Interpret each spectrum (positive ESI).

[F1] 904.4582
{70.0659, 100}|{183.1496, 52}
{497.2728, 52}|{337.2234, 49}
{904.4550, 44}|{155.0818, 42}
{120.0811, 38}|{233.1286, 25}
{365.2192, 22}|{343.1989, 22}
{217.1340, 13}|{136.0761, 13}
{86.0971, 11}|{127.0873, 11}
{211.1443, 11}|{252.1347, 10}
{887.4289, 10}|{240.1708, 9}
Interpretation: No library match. No confident formula. Fragments with one fitting formula: 155.0818 C7H11N2O2+, 136.0761 C8H10NO+, 127.0873 C6H11N2O+, 120.0811 C8H10N+, 86.0971 C5H12N+. Possible markers: 120.0811 (phenylalanine immonium). tR 9.2 min.

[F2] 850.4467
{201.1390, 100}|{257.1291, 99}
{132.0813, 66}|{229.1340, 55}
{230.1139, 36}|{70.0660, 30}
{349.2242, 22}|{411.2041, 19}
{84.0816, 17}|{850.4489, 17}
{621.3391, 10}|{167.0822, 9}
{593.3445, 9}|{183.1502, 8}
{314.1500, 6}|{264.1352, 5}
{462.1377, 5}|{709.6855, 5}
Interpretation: Tentative composition C42H60N9O10+. Confidence 0.51. tR 9.2 min.
Peak assignments: 850.4489 = C42H60N9O10+ precursor | 593.3445 = C31H49N2O9+ | 411.2041 = C22H27N4O4+ | 264.1352 = C13H18N3O3+ | 257.1291 = C15H17N2O2+ | 230.1139 = C9H16N3O4+ | 229.1340 = C14H17N2O+ | 201.1390 = C13H17N2+ | 183.1502 = C10H19N2O+ | 167.0822 = C8H11N2O2+ | 132.0813 = C9H10N+ | 84.0816 = C5H10N+ | 70.0660 = C4H8N+

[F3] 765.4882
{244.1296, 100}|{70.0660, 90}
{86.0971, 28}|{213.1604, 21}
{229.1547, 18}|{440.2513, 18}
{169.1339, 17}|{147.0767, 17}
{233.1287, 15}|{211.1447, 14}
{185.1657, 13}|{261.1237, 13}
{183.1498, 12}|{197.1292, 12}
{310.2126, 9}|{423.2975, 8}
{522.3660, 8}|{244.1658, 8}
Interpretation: Likely formula C37H64N8O9 ([M+H]+, ion C37H65N8O9+). This scan alone may not settle the call. Confidence 0.72. tR 9.2 min.
Peak assignments: 440.2513 = C20H34N5O6+ | 261.1237 = C14H17N2O3+ | 244.1658 = C11H22N3O3+ | 244.1296 = C10H18N3O4+ | 233.1287 = C13H17N2O2+ | 229.1547 = C11H21N2O3+ | 213.1604 = C11H21N2O2+ | 211.1447 = C11H19N2O2+ | 197.1292 = C10H17N2O2+ | 185.1657 = C10H21N2O+ | 183.1498 = C10H19N2O+ | 169.1339 = C9H17N2O+ | 147.0767 = C5H11N2O3+ | 86.0971 = C5H12N+ | 70.0660 = C4H8N+

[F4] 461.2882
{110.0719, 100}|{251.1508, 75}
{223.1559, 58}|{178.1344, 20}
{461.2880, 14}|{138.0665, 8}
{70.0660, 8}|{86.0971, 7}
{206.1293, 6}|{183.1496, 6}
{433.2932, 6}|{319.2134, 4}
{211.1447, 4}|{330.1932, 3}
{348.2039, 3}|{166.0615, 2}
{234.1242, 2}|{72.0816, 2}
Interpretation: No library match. Formula candidates: C23H37N6O4+ (93% of fragment height). Fragments with one fitting formula: 138.0665 C6H8N3O+, 110.0719 C5H8N3+, 86.0971 C5H12N+. Possible markers: 110.0719 (histidine immonium). tR 9.2 min.

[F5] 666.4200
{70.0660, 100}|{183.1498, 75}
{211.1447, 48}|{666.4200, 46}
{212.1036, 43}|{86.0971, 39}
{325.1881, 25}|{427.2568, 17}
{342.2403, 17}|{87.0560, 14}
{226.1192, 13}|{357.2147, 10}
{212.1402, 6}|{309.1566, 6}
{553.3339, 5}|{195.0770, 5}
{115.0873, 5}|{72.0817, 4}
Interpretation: Tentative composition C32H56N7O8+. Confidence 0.51. tR 9.3 min.
Peak assignments: 666.4200 = C32H56N7O8+ precursor | 427.2568 = C20H35N4O6+ | 357.2147 = C16H29N4O5+ | 342.2403 = C17H32N3O4+ | 325.1881 = C15H25N4O4+ | 309.1566 = C14H21N4O4+ | 226.1192 = C10H16N3O3+ | 212.1402 = C10H18N3O2+ | 212.1036 = C9H14N3O3+ | 211.1447 = C11H19N2O2+ | 195.0770 = C9H11N2O3+ | 183.1498 = C10H19N2O+ | 115.0873 = C5H11N2O+ | 87.0560 = C3H7N2O+ | 86.0971 = C5H12N+ | 72.0817 = C4H10N+ | 70.0660 = C4H8N+

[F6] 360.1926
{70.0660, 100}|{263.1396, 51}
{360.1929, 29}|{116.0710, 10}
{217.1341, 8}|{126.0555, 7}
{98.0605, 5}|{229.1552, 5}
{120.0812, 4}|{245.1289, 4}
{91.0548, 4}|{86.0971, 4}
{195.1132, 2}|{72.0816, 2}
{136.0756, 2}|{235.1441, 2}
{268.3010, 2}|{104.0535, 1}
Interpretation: [M+H]+ of C19H25N3O4; a weak lead is Pro-Pro-Phe, O=C(O)C(Cc1ccccc1)NC(=O)C1CCCN1C(=O)C1CCCN1 or something close to it. Confidence 0.52. tR 9.3 min.
Peak assignments: 360.1929 = C19H26N3O4+ precursor | 263.1396 = C14H19N2O3+ loss of C5H7NO | 245.1289 = C14H17N2O2+ | 229.1552 = C11H21N2O3+ | 217.1341 = C13H17N2O+ | 126.0555 = C6H8NO2+ | 120.0812 = C8H10N+ | 116.0710 = C5H10NO2+ | 98.0605 = C5H8NO+ | 70.0660 = C4H8N+
Candidates for C19H25N3O4 [M+H]+, with the chance of each: Pro-Pro-Phe, O=C(O)C(Cc1ccccc1)NC(=O)C1CCCN1C(=O)C1CCCN1 0.42 | not listed 0.58

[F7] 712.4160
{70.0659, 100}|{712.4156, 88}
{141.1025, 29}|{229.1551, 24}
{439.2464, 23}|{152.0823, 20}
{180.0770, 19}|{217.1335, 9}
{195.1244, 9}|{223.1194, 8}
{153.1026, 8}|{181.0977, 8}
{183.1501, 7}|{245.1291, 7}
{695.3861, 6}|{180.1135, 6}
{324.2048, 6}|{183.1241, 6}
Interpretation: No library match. No confident formula. Fragments with one fitting formula: 153.1026 C8H13N2O+, 152.0823 C7H10N3O+, 141.1025 C7H13N2O+. tR 9.3 min.

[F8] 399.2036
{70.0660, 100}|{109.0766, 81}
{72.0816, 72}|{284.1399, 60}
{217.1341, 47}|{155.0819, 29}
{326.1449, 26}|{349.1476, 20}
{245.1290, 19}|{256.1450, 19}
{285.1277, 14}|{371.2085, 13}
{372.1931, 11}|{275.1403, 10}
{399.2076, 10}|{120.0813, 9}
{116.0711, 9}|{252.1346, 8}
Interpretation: Likely formula C21H26N4O4 ([M+H]+, ion C21H27N4O4+). This scan alone may not settle the call. Confidence 0.72. tR 9.3 min.
Peak assignments: 399.2076 = C21H27N4O4+ precursor | 372.1931 = C20H26N3O4+ loss of HCN | 371.2085 = C20H27N4O3+ loss of CO | 285.1277 = C19H15N3+• | 284.1399 = C16H18N3O2+ | 275.1403 = C15H19N2O3+ | 256.1450 = C15H18N3O+ | 252.1346 = C12H18N3O3+ | 245.1290 = C14H17N2O2+ | 217.1341 = C13H17N2O+ | 155.0819 = C7H11N2O2+ | 120.0813 = C8H10N+ | 116.0711 = C5H10NO2+ | 109.0766 = C6H9N2+ | 72.0816 = C4H10N+ | 70.0660 = C4H8N+

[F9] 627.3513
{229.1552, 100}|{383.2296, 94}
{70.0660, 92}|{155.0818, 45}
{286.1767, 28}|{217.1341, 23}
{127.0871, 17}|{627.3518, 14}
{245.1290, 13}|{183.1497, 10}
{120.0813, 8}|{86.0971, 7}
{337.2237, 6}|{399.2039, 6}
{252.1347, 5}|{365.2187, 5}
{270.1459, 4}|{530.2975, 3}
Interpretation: [M+H]+ of C32H46N6O7; a weak lead is Isoleucine, L-prolyl-phenylalanyl-prolylglycyl-prolyl-, CCC(C)C(NC(=O)C1CCCN1C(=O)CNC(=O)C1CCCN1C(=O)C(Cc1ccccc1)NC(=O)C1CCCN1)C(=O)O or something close to it. Class: Polypeptides. Confidence 0.54. tR 9.3 min.
Peak assignments: 627.3518 = C32H47N6O7+ precursor | 399.2039 = C21H27N4O4+ | 383.2296 = C18H31N4O5+ | 365.2187 = C18H29N4O4+ | 286.1767 = C13H24N3O4+ | 252.1347 = C12H18N3O3+ | 245.1290 = C14H17N2O2+ | 229.1552 = C11H21N2O3+ | 217.1341 = C13H17N2O+ | 183.1497 = C10H19N2O+ | 155.0818 = C7H11N2O2+ | 127.0871 = C6H11N2O+ | 120.0813 = C8H10N+ | 86.0971 = C5H12N+ | 70.0660 = C4H8N+
Candidates for C32H46N6O7 [M+H]+, with the chance of each: Isoleucine, L-prolyl-phenylalanyl-prolylglycyl-prolyl-, CCC(C)C(NC(=O)C1CCCN1C(=O)CNC(=O)C1CCCN1C(=O)C(Cc1ccccc1)NC(=O)C1CCCN1)C(=O)O 0.54 | CC(C)CC(NC(=O)C1CCCN1C(=O)CNC(=O)C1CCCN1C(=O)C(Cc1ccccc1)NC(=O)C1CCCN1)C(=O)O (in silico) 0.03 | not listed 0.43

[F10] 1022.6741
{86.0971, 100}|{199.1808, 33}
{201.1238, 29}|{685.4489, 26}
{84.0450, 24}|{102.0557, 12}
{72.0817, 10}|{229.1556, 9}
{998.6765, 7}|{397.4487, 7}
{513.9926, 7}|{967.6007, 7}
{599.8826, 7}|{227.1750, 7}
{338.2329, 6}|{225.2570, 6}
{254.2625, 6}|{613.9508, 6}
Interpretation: [M+H]+ of C52H91N7O13; probably Surfactin B, CC(C)CCCCCCCCC1CC(=O)NC(CCC(=O)O)C(=O)NC(CC(C)C)C(=O)NC(CC(C)C)C(=O)NC(C(C)C)C(=O)NC(CC(=O)O)C(=O)NC(CC(C)C)C(=O)NC(CC(C)C)C(=O)O1 or a near isomer. Class: Peptidomimetics. This scan alone may not settle the call. Confidence 0.78. tR 9.3 min.
Peak assignments: 338.2329 = C19H32NO4+ | 229.1556 = C11H21N2O3+ | 201.1238 = C9H17N2O3+ | 199.1808 = C11H23N2O+ | 102.0557 = C4H8NO2+ | 86.0971 = C5H12N+ | 84.0450 = C4H6NO+ | 72.0817 = C4H10N+
Candidates for C52H91N7O13 [M+H]+, with the chance of each: Surfactin B, CC(C)CCCCCCCCC1CC(=O)NC(CCC(=O)O)C(=O)NC(CC(C)C)C(=O)NC(CC(C)C)C(=O)NC(C(C)C)C(=O)NC(CC(=O)O)C(=O)NC(CC(C)C)C(=O)NC(CC(C)C)C(=O)O1 0.07 | CCC(C)C1NC(=O)C(CC(C)C)NC(=O)C(CC(=O)O)NC(=O)C(C(C)C)NC(=O)C(CC(C)C)NC(=O)C(CC(C)C)NC(=O)C(CCC(=O)O)NC(=O)CC(CCCCCCCCC(C)C)OC1=O 0.05 | Surfactin, CCCCCCCCCCCC1CC(=O)NC(CCC(=O)O)C(=O)NC(CC(C)C)C(=O)NC(CC(C)C)C(=O)NC(C(C)C)C(=O)NC(CC(=O)O)C(=O)NC(CC(C)C)C(=O)NC(CC(C)C)C(=O)O1 0.03 | not listed 0.85

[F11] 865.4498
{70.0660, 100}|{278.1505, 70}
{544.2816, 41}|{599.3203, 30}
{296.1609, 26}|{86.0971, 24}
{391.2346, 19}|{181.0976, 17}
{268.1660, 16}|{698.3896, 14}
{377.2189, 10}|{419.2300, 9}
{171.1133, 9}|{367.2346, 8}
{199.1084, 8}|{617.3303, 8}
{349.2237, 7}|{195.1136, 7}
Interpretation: Tentative composition C40H65N8O11S+. Confidence 0.77. tR 9.3 min.
Peak assignments: 698.3896 = C35H52N7O8+ | 296.1609 = C14H22N3O4+ | 278.1505 = C14H20N3O3+ | 268.1660 = C13H22N3O3+ | 171.1133 = C8H15N2O2+ | 86.0971 = C5H12N+ | 70.0660 = C4H8N+

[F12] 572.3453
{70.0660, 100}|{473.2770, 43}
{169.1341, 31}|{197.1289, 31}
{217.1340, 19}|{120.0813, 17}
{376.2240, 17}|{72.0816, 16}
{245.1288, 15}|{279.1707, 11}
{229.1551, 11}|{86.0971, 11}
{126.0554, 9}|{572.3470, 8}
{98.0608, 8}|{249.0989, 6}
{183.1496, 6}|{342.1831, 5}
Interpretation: [M+H]+ of C30H45N5O6; a weak lead is CC(C)CC(NC(=O)C(Cc1ccccc1)NC(=O)C1CCCN1C(=O)C1CCCN1C(=O)C(N)C(C)C)C(=O)O or something close to it. Class: Polypeptides. Confidence 0.50. tR 9.3 min.
Peak assignments: 572.3470 = C30H46N5O6+ precursor | 473.2770 = C25H37N4O5+ loss of C5H9NO | 376.2240 = C20H30N3O4+ | 342.1831 = C19H24N3O3+ | 279.1707 = C15H23N2O3+ | 249.0989 = C11H13N4O3+ | 245.1288 = C14H17N2O2+ | 229.1551 = C11H21N2O3+ | 217.1340 = C13H17N2O+ | 197.1289 = C10H17N2O2+ | 183.1496 = C10H19N2O+ | 169.1341 = C9H17N2O+ | 126.0554 = C6H8NO2+ | 120.0813 = C8H10N+ | 98.0608 = C5H8NO+ | 86.0971 = C5H12N+ | 72.0816 = C4H10N+ | 70.0660 = C4H8N+
Candidates for C30H45N5O6 [M+H]+, with the chance of each: CC(C)CC(NC(=O)C(Cc1ccccc1)NC(=O)C1CCCN1C(=O)C1CCCN1C(=O)C(N)C(C)C)C(=O)O 0.50 | not listed 0.50

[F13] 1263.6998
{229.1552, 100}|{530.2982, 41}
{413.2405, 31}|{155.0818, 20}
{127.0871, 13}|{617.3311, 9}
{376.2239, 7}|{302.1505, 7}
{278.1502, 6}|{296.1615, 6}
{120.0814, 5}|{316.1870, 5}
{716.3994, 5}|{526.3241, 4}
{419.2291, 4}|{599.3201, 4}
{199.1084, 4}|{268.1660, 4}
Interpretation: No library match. No confident formula. Fragments with one fitting formula: 155.0818 C7H11N2O2+, 127.0871 C6H11N2O+. tR 9.3 min.

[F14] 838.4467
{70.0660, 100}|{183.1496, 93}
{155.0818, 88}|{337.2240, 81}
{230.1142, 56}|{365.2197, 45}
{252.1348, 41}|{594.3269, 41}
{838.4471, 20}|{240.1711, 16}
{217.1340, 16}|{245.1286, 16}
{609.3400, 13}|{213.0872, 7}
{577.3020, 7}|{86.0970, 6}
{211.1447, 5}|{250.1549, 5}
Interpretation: [M+H]+ of C41H59N9O10; a weak lead is CCC(C)C(NC(=O)C1CCCN1C(=O)CNC(=O)C1CCCN1C(=O)C(Cc1ccccc1)NC(=O)C1CCCN1)C(=O)N1CCCC1C(=O)NC(CC(N)=O)C(=O)O or something close to it. Confidence 0.51. tR 9.4 min.
Peak assignments: 838.4471 = C41H60N9O10+ precursor | 594.3269 = C27H44N7O8+ | 577.3020 = C31H45O10+ | 365.2197 = C18H29N4O4+ | 252.1348 = C12H18N3O3+ | 245.1286 = C14H17N2O2+ | 240.1711 = C12H22N3O2+ | 230.1142 = C9H16N3O4+ | 217.1340 = C13H17N2O+ | 213.0872 = C9H13N2O4+ | 211.1447 = C11H19N2O2+ | 183.1496 = C10H19N2O+ | 155.0818 = C7H11N2O2+ | 86.0970 = C5H12N+ | 70.0660 = C4H8N+
Candidates for C41H59N9O10 [M+H]+, with the chance of each: CCC(C)C(NC(=O)C1CCCN1C(=O)CNC(=O)C1CCCN1C(=O)C(Cc1ccccc1)NC(=O)C1CCCN1)C(=O)N1CCCC1C(=O)NC(CC(N)=O)C(=O)O 0.42 | CC(C)CC(NC(=O)C1CCCN1C(=O)CNC(=O)C1CCCN1C(=O)C(Cc1ccccc1)NC(=O)C1CCCN1)C(=O)N1CCCC1C(=O)NC(CC(N)=O)C(=O)O (in silico) 0.03 | not listed 0.55

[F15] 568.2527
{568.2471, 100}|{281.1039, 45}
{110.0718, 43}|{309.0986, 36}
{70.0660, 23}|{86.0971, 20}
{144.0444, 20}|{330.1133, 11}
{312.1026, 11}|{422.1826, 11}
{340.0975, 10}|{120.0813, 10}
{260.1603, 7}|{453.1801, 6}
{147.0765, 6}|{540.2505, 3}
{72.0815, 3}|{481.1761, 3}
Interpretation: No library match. Formula candidates: C27H42N3O6S2+ (81% of fragment height). Fragments with one fitting formula: 147.0765 C5H11N2O3+, 120.0813 C8H10N+, 110.0718 C5H8N3+, 86.0971 C5H12N+, 72.0815 C4H10N+. Possible markers: 120.0813 (phenylalanine immonium), 110.0718 (histidine immonium), 86.0971 (leucine or isoleucine immonium). tR 9.4 min.

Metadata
Organism or sample type: Pseudomonas vranovensis
Mass spectrometer: Q Exactive
Preparation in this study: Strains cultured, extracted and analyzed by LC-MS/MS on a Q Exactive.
This injection: strain: T-26
Dataset: Tiny Earth JGI strains Batch 1
Tags: Tiny Earth, JGI, Antibiotic Discovery
Repository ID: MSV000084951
